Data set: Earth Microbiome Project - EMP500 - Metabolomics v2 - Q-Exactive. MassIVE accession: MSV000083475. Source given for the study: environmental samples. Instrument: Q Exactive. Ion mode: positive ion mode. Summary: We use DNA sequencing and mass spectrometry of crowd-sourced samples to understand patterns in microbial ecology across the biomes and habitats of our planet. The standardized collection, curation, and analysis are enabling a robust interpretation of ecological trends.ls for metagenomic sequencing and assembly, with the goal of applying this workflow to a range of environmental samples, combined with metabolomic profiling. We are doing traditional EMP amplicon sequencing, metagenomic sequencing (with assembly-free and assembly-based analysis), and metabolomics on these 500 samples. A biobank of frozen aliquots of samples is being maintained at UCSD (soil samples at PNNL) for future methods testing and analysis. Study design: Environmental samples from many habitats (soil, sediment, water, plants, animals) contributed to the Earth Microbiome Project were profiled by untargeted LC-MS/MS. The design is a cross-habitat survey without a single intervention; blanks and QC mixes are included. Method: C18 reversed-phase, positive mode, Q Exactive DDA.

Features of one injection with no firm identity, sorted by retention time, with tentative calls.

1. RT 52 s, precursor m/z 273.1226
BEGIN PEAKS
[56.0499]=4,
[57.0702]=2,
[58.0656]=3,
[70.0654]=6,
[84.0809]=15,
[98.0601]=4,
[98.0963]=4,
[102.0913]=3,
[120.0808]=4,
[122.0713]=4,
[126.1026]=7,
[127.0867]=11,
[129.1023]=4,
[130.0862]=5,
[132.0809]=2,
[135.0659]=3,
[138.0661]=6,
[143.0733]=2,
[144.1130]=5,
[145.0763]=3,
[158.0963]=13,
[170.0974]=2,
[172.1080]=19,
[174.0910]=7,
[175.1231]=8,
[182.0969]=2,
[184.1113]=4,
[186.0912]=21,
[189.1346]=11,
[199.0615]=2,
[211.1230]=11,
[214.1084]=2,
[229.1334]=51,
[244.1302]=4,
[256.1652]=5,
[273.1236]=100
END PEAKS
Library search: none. Formula: undetermined. Precursor loses CO2 to 229.1334. Small ions: 158.0963 C11H12N+, 145.0763 C9H9N2+, 144.1130 C6H14N3O+, 138.0661 C6H8N3O+, 135.0659 C6H7N4+, 130.0862 C6H12NO2+, 129.1023 C6H13N2O+, 127.0867 C6H11N2O+, 126.1026 C6H12N3+, 122.0713 C6H8N3+, 120.0808 C8H10N+, 102.0913 C5H12NO+, 98.0963 C6H12N+, 98.0601 C5H8NO+, 84.0809 C5H10N+, 70.0654 C4H8N+, 56.0499 C3H6N+.

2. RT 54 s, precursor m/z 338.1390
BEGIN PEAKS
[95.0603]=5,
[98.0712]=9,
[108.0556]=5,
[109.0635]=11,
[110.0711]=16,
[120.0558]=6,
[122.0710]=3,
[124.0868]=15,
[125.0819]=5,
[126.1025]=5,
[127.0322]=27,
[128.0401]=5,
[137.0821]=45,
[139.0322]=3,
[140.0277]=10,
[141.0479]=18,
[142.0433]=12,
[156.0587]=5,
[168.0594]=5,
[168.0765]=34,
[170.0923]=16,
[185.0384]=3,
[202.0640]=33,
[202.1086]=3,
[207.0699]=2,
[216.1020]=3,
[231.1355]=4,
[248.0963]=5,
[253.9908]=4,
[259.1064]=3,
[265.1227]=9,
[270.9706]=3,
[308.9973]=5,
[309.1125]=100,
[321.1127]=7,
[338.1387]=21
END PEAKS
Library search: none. Formula: undetermined. Small ions: 170.0923 C7H12N3O2+, 168.0765 C7H10N3O2+, 137.0821 C6H9N4+, 126.1025 C6H12N3+, 125.0819 C5H9N4+, 124.0868 C6H10N3+, 120.0558 C6H6N3+, 110.0711 C5H8N3+, 108.0556 C5H6N3+, 98.0712 C4H8N3+.

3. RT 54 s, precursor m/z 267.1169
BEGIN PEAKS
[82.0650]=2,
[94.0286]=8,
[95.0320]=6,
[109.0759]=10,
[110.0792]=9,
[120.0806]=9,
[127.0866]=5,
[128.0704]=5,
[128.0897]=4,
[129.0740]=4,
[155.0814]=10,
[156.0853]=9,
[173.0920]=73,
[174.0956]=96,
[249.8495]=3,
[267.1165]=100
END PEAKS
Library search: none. Formula: undetermined. Small ions: 173.0920 C7H13N2O3+, 155.0814 C7H11N2O2+, 127.0866 C6H11N2O+, 120.0806 C8H10N+, 109.0759 C6H9N2+, 94.0286 C5H4NO+.

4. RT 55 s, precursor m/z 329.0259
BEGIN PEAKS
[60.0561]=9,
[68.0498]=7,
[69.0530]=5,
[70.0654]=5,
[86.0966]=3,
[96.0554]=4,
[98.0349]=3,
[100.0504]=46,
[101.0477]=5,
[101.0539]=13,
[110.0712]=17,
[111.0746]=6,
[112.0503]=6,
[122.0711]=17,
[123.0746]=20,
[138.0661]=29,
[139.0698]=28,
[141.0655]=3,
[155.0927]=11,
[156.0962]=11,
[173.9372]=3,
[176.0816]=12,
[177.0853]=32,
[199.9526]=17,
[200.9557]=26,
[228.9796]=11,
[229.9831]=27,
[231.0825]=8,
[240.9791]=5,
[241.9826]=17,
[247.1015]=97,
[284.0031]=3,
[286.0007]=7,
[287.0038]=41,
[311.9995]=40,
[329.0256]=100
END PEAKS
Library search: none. Formula: undetermined. Precursor loses NH3 to 311.9995. Small ions: 122.0711 C6H8N3+, 112.0503 C4H6N3O+, 110.0712 C5H8N3+, 100.0504 C3H6N3O+, 68.0498 C4H6N+.

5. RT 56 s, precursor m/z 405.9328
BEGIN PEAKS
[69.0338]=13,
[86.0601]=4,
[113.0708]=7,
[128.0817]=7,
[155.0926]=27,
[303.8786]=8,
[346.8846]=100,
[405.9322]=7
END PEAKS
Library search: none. Formula: undetermined. Small ions: 155.0926 C6H11N4O+, 128.0817 C5H10N3O+, 113.0708 C5H9N2O+, 69.0338 C4H5O+.

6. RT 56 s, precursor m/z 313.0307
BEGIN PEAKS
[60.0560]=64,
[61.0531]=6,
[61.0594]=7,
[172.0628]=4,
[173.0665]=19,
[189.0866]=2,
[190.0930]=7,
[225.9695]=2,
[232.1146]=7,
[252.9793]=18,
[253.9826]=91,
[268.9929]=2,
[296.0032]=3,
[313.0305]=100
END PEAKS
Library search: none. Ranked ion formulas (unconfirmed): C15H10ClN4S+ (score 0.26, explains 44%).

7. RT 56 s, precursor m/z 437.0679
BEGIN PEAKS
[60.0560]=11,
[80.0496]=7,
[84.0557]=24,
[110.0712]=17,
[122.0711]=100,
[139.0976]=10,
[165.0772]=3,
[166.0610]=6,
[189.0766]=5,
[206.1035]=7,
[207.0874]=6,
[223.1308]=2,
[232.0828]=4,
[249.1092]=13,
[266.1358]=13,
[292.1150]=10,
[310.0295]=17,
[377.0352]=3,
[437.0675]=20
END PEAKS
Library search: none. Formula: undetermined. Small ions: 139.0976 C6H11N4+, 122.0711 C6H8N3+, 110.0712 C5H8N3+, 84.0557 C3H6N3+, 80.0496 C5H6N+.

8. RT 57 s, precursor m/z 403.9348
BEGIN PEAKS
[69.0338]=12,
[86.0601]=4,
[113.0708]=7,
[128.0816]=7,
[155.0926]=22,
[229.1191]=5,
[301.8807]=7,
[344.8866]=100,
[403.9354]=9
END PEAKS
Likely formula C11H11Br2N5O2 ([M+H]+, ion C11H12Br2N5O2+). Estimated probability 0.73.
Chance of each structure for C11H11Br2N5O2 [M+H]+: Dibromoagelaspongin, NC1=NC2(O)CCCN3C(=O)c4cc(Br)c(Br)n4C32N1 0.08 | NC1=NC23CCCN2C(=O)c2cc(Br)c(Br)n2C3(O)N1 0.07 | something else 0.85
Assigned peaks: 403.9354 C11H12Br2N5O2+ (precursor) | 344.8866 C10H7Br2N2O2+ (CH5N3 lost) | 301.8807 C9H6Br2NO+ | 155.0926 C6H11N4O+ | 128.0816 C5H10N3O+ | 113.0708 C5H9N2O+ | 69.0338 C4H5O+

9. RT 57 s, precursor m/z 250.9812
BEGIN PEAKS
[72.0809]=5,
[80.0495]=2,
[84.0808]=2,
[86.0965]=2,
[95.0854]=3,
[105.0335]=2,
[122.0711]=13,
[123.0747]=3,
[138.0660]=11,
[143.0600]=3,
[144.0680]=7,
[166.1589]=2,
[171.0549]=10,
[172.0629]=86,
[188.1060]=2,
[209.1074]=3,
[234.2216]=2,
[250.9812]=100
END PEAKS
Ion formula probably C10H8BrN2O+. May be an in-source fragment. Estimated probability 0.90.
Assigned peaks: 250.9812 C10H8BrN2O+ (precursor) | 172.0629 C10H8N2O+• | 171.0549 C10H7N2O+ (HBr lost)

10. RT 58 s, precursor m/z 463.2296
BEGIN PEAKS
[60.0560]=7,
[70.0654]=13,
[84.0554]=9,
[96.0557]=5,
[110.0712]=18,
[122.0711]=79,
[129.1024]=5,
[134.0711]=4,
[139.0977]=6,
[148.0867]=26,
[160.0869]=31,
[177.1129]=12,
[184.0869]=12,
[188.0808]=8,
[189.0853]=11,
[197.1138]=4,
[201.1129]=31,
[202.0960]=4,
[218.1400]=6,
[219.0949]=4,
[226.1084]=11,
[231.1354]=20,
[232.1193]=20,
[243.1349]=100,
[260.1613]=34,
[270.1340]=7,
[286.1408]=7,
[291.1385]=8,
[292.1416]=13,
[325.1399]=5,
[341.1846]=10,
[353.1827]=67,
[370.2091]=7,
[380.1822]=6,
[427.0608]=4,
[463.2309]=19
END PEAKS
Tentatively N=c1[nH]cc(C2C(CNC(=O)c3ccc[nH]3)C(CNC(=O)c3ccc[nH]3)C2c2c[nH]c(=N)[nH]2)[nH]1 or a related isomer (C22H26N10O2, [M+H]+). Estimated probability 0.50.
Chance of each structure for C22H26N10O2 [M+H]+: N=c1[nH]cc(C2C(CNC(=O)c3ccc[nH]3)C(CNC(=O)c3ccc[nH]3)C2c2c[nH]c(=N)[nH]2)[nH]1 0.35 | something else 0.65
Assigned peaks: 463.2309 C22H27N10O2+ (precursor) | 380.1822 C19H22N7O2+ (C3H5N3 lost) | 370.2091 C17H24N9O+ (C5H3NO lost) | 353.1827 C17H21N8O+ | 341.1846 C18H23N5O2+• | 325.1399 C16H17N6O2+ | 286.1408 C13H16N7O+ | 270.1340 C14H16N5O+ | 260.1613 C12H18N7+ | 243.1349 C12H15N6+ | 232.1193 C11H14N5O+ | 231.1354 C11H15N6+ | 226.1084 C12H12N5+ | 218.1400 C11H16N5+ | 201.1129 C11H13N4+ | 197.1138 C7H13N6O+ | 188.0808 C10H10N3O+ | 184.0869 C11H10N3+ | 160.0869 C9H10N3+ | 148.0867 C8H10N3+ | 139.0977 C6H11N4+ | 134.0711 C7H8N3+ | 129.1024 C6H13N2O+ | 122.0711 C6H8N3+ | 110.0712 C5H8N3+ | 96.0557 C4H6N3+ | 84.0554 C3H6N3+ | 70.0654 C4H8N+

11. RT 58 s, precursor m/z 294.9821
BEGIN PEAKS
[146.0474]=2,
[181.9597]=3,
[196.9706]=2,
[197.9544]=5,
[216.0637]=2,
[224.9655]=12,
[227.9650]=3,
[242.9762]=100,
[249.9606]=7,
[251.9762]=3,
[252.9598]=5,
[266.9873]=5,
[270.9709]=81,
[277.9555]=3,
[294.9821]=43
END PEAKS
Reads as inorganic or metal-containing ion. Estimated probability 0.80.

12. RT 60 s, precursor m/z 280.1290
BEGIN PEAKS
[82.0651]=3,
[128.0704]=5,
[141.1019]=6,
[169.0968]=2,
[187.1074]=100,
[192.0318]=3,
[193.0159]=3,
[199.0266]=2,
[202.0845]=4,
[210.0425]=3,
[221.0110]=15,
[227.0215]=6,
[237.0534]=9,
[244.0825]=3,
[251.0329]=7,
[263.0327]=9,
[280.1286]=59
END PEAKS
Likely asparaginyl-phenylalanine, NC(=O)CC(N)C(=O)NC(Cc1ccccc1)C(=O)O or a close isomer (C13H17N3O4, [M+H]+). Likely class: Carboxylic acids and derivatives. A better scan would help confirm this. Estimated probability 0.89.
Chance of each structure for C13H17N3O4 [M+H]+: asparaginyl-phenylalanine, NC(=O)CC(N)C(=O)NC(Cc1ccccc1)C(=O)O 0.89 | something else 0.11
Assigned peaks: 280.1286 C13H18N3O4+ (precursor) | 187.1074 C8H15N2O3+ (C5H3NO lost) | 141.1019 C7H13N2O+ | 128.0704 C6H10NO2+

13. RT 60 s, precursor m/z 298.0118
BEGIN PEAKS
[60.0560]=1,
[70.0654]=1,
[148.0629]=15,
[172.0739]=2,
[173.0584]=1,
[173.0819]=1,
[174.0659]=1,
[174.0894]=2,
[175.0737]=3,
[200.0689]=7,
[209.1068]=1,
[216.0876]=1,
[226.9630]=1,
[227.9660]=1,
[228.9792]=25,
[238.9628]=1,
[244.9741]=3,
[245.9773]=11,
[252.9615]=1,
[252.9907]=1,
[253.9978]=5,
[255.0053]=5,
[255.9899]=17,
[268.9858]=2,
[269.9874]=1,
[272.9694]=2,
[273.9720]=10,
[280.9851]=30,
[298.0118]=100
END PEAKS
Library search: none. Ranked ion formulas (unconfirmed): C10H11Cl2N3NaO2+ (score 0.14, explains 65%). Precursor loses NH3 to 280.9851, HNCO to 255.0053.

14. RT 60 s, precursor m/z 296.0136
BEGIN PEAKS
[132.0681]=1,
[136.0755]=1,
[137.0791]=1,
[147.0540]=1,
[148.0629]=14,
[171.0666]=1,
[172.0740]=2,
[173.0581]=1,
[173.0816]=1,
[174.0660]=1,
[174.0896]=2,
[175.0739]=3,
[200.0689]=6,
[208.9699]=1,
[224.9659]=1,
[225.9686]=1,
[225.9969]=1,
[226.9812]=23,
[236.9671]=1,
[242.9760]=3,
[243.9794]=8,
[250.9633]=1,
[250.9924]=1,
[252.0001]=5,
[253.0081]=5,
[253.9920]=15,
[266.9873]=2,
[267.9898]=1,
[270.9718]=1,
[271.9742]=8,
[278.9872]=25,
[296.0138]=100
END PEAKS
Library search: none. Ranked ion formulas (unconfirmed): C8H8F2N3O5S+ (score 0.09, explains 60%). Precursor loses NH3 to 278.9872, HNCO to 253.0081.

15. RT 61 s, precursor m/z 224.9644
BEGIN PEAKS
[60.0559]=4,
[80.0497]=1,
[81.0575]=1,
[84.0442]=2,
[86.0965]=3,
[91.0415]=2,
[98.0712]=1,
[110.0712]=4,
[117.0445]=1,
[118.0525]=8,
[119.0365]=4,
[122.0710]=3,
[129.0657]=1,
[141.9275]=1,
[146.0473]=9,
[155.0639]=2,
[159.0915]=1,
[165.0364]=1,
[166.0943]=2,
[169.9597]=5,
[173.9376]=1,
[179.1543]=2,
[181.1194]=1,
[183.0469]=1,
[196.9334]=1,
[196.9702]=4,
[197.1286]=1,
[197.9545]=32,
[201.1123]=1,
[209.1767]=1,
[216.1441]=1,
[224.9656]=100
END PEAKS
Likely formula C8H5BrN2O ([M+H]+, ion C8H6BrN2O+). Estimated probability 0.86.
Chance of each structure for C8H5BrN2O [M+H]+: 6-bromo-1H-cinnolin-4-one, O=c1cn[nH]c2ccc(Br)cc12 0.15 | 5-(5-bromo-3-pyridinyl)-1,3-oxazole, Brc1cncc(-c2cnco2)c1 0.04 | something else 0.81
Assigned peaks: 224.9656 C8H6BrN2O+ (precursor) | 197.9545 C7H5BrNO+ (HCN lost) | 196.9702 C7H6BrN2+ (CO lost) | 169.9597 C6H5BrN+ (C2HNO lost) | 146.0473 C8H6N2O+• | 119.0365 C7H5NO+• | 118.0525 C7H6N2+•

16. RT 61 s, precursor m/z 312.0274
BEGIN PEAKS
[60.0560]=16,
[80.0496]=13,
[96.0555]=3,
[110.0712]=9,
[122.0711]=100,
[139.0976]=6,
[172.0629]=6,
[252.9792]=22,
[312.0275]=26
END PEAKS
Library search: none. Ranked ion formulas (unconfirmed): C11H10N3O6S+ (score 0.24, explains 80%). Small ions: 122.0711 C6H8N3+, 110.0712 C5H8N3+, 80.0496 C5H6N+.
